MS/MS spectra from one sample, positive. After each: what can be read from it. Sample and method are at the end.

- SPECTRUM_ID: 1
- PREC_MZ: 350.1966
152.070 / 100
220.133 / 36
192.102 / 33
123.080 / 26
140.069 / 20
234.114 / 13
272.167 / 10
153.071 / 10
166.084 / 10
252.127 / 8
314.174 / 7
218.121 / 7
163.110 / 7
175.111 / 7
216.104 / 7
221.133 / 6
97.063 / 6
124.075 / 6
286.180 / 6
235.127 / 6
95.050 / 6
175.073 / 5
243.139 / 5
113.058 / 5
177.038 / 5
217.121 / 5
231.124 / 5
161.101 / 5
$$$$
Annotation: Tentative composition C19H28NO5+. (p = 0.72). RT = 3.4 min.
Peak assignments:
124.075 = C7H10NO+
140.069 = C7H10NO2+
152.070 = C8H10NO2+
163.110 = C11H15O+
175.111 = C12H15O+
192.102 = C11H14NO2+
217.121 = C14H17O2+
220.133 = C13H18NO2+
221.133 = C17H17+
243.139 = C16H19O2+
286.180 = C18H24NO2+ (CH2O2 + H2O lost)
314.174 = C19H24NO3+ (2 H2O lost)
Ranked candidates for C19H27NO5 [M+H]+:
Cladosporiumin A, CC(C)=C1NC(=O)C(CC=CCC(C)O)(C2CC(=O)OC(C)C2)C1=O, p=0.43
not listed, p=0.57

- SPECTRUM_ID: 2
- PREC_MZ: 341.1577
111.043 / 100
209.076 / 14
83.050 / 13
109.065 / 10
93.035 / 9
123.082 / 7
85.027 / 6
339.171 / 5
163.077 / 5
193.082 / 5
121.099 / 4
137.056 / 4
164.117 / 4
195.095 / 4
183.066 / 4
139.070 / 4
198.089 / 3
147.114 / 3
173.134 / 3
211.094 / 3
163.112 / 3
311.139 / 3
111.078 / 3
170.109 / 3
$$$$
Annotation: Tentative composition C15H26NaO7+. This spectrum alone may not be enough to confirm it. (p = 0.68). RT = 3.3 min.
Peak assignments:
83.050 = C5H7O+
85.027 = C2H6NaO2+
109.065 = C7H9O+
111.043 = C6H7O2+
193.082 = C9H14NaO3+

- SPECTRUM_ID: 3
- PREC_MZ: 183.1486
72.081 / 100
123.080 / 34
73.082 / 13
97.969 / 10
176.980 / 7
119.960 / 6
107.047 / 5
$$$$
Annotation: Tentative composition C10H19N2O+. (p = 0.73). RT = 3.2 min.
Peak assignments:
72.081 = C4H10N+

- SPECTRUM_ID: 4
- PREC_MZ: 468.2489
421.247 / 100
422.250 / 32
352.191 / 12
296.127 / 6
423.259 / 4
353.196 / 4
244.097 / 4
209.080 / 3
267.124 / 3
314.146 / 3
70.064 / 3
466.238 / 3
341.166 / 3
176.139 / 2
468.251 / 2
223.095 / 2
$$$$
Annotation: Likely formula C26H33N3O5 ([M+H]+, ion C26H34N3O5+). RT = 3.2 min

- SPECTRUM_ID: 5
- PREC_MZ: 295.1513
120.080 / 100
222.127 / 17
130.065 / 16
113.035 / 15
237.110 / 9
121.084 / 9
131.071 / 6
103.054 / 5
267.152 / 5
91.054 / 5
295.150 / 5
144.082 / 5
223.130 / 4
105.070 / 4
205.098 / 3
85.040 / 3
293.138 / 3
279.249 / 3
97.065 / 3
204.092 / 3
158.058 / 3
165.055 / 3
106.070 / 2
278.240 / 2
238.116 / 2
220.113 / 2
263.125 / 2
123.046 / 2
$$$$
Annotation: By mass alone: 130.065 C9H8N+, 120.080 C8H10N+, 103.054 C8H7+. RT = 3.4 min

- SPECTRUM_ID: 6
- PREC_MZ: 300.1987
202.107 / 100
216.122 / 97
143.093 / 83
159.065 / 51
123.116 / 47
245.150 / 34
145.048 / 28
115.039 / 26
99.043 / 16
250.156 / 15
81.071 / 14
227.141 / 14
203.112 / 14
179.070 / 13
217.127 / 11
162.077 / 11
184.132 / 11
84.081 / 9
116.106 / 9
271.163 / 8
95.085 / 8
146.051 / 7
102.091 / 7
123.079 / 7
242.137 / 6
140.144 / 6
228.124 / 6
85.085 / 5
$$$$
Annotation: By mass alone: 140.144 C9H18N+, 123.116 C9H15+, 84.081 C5H10N+, 81.071 C6H9+. RT = 2.6 min

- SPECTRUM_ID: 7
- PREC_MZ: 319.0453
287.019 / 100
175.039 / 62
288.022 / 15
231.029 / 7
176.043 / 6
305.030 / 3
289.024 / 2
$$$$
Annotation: Tentatively Lateropyrone, COC(=O)c1oc(=O)c2c(O)c3c(=O)cc(C)oc3cc2c1O (C15H10O8, [M+H]+). (p = 0.61). RT = 3.8 min.
Peak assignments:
175.039 = C10H7O3+
231.029 = C12H7O5+ (C3H4O3 lost)
Ranked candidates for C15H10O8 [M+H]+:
Lateropyrone, COC(=O)c1oc(=O)c2c(O)c3c(=O)cc(C)oc3cc2c1O, p=0.61
COC(=O)c1c(C)c2c(=O)cc(O)c3c(O)oc(O)c(c1=O)c32, p=0.25
not listed, p=0.14

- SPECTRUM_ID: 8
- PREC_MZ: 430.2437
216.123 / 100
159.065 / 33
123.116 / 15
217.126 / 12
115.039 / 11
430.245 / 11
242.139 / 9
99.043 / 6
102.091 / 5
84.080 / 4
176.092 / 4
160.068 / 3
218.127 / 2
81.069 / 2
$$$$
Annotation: Likely COC(=O)CCC(=O)OCCN1C(C)(C)CC(OC(=O)CCC(=O)OC)CC1(C)C (C21H35NO8, [M+H]+). (p = 0.78). RT = 3.0 min.
Peak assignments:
99.043 = C5H7O2+
102.091 = C5H12NO+
115.039 = C5H7O3+ (*C(=O)CCC(=O)OC)
123.116 = C9H15+
159.065 = C7H11O4+ (*CCOC(=O)CCC(=O)OC)
216.123 = C10H18NO4+
242.139 = C12H20NO4+
430.245 = C21H36NO8+ (precursor)
Ranked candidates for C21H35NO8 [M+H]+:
COC(=O)CCC(=O)OCCN1C(C)(C)CC(OC(=O)CCC(=O)OC)CC1(C)C, p=0.78
not listed, p=0.22

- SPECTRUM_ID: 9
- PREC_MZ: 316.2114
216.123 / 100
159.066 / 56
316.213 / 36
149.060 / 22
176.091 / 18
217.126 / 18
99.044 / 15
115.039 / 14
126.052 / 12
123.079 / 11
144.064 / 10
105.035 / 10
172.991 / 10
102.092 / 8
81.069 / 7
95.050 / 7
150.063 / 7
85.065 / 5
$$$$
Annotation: Tentatively COC(=O)CCC(=O)OCCN1C(C)(C)CC(O)CC1(C)C or a related isomer (C16H29NO5, [M+H]+). (p = 0.52). RT = 1.6 min.
Peak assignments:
81.069 = C6H9+
85.065 = C5H9O+
95.050 = C6H7O+
99.044 = C5H7O2+
102.092 = C5H12NO+
115.039 = C5H7O3+
144.064 = C6H10NO3+
149.060 = C9H9O2+
159.066 = C7H11O4+
176.091 = C7H14NO4+
216.123 = C10H18NO4+
316.213 = C16H30NO5+ (precursor)
Ranked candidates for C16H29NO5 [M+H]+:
COC(=O)CCC(=O)OCCN1C(C)(C)CC(O)CC1(C)C, p=0.41
C=C(CC(=O)OC)OOCCN1C(C)(C)CC(O)CC1(C)C, p=0.07
COC(=O)CCC(=O)OCCN1C(C)(C)CCC(O)C1(C)C, p=0.05
not listed, p=0.47

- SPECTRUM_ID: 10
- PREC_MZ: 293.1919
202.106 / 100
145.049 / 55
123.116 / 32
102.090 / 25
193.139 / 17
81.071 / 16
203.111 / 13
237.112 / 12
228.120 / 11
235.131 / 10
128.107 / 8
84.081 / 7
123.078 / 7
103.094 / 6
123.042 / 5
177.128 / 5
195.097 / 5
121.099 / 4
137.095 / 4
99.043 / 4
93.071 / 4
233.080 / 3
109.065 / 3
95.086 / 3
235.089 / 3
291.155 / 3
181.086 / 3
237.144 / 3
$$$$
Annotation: By mass alone: 123.116 C9H15+, 84.081 C5H10N+. RT = 2.4 min

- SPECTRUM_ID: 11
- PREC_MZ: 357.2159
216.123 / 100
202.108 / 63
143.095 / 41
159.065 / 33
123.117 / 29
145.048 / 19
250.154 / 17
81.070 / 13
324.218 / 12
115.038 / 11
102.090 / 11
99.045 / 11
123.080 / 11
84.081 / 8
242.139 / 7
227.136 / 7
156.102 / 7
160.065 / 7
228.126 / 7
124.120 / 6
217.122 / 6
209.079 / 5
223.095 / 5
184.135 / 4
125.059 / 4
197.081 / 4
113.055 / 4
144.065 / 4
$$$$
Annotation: Reads as magnesium adduct ion (MgC17H34N2O2Cl+). (p = 0.51). RT = 3.0 min

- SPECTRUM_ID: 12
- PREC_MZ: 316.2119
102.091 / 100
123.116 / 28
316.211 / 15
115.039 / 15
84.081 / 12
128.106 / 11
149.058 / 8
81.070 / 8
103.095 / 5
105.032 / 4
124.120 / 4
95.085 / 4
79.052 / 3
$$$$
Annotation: Likely formula C16H29NO5 ([M+H]+, ion C16H30NO5+). (p = 0.90). RT = 2.3 min.
Peak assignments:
81.070 = C6H9+
84.081 = C5H10N+
95.085 = C7H11+
102.091 = C5H12NO+
105.032 = C7H5O+
115.039 = C5H7O3+
123.116 = C9H15+
128.106 = C7H14NO+
149.058 = C9H9O2+
316.211 = C16H30NO5+ (precursor)
Ranked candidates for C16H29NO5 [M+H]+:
COC(=O)CCC(=O)OCCN1C(C)(C)CC(O)CC1(C)C, p=0.11
CC1(C)CC(OC(=O)CCCC(=O)O)CC(C)(C)N1CCO (in silico), p=0.03
COC(=O)CCC(=O)OC1CC(C)(C)N(CCO)C(C)(C)C1 (in silico), p=0.03
not listed, p=0.83

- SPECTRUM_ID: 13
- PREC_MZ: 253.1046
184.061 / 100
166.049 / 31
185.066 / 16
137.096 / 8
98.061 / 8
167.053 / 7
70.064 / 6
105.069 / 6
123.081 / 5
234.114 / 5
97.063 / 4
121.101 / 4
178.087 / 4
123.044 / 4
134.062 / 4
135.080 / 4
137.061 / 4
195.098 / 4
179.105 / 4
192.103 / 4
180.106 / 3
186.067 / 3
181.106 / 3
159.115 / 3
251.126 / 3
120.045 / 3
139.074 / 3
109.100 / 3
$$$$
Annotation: By mass alone: 70.064 C4H8N+. RT = 3.6 min

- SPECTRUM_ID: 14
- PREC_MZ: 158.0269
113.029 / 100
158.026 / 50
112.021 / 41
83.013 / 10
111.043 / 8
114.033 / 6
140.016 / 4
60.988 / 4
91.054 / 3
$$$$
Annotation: Likely Cc1ncsc1CC(=O)O (C6H7NO2S, [M+H]+). (p = 0.74). RT = 0.6 min.
Peak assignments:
83.013 = C4H3O2+ (C2H5NS lost)
111.043 = C6H7O2+ (HNS lost)
112.021 = C5H6NS+ (CH2O2 lost)
140.016 = C6H6NOS+ (H2O lost)
158.026 = C6H8NO2S+ (precursor)
Ranked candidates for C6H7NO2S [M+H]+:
Cc1ncsc1CC(=O)O, p=0.74
not listed, p=0.26

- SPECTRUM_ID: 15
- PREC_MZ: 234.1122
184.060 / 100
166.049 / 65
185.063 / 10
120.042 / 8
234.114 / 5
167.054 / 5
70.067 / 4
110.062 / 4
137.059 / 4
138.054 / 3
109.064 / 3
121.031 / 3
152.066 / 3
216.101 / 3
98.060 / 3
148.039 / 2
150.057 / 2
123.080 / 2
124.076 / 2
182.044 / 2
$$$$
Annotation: The ion is C13H16NO3+. A better scan would help confirm this. Much of the strong signal is not assigned to this ion. RT = 3.3 min

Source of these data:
Sample origin: Alternaria sorghi
Mass spectrometer: impact HD
Preparation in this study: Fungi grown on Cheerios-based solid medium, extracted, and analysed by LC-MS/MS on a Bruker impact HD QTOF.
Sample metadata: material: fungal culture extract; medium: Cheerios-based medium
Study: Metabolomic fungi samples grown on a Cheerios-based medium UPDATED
Tags: Metabolomic, fungi, Microbes, Cheerios
